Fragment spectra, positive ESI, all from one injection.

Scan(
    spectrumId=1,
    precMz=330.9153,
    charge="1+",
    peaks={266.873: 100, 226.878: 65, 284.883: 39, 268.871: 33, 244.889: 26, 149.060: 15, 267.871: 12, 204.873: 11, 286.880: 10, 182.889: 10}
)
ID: Likely inorganic or metal-containing ion. Estimated probability 0.80. Observed at 503 s.

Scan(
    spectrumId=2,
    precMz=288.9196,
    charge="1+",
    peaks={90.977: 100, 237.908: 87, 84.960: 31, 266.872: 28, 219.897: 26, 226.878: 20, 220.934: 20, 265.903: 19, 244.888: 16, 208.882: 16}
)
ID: Likely inorganic or metal-containing ion. Estimated probability 0.80. Observed at 504 s.

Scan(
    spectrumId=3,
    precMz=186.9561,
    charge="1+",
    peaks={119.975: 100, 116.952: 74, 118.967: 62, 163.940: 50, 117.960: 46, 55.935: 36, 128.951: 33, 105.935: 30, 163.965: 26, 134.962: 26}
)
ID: Likely inorganic or metal-containing ion. Estimated probability 0.80. Observed at 504 s.

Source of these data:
Organism: Homo sapiens
Acquired on: Q Exactive
Study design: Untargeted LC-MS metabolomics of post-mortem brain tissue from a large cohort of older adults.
Sample: material: brain tissue
Dataset: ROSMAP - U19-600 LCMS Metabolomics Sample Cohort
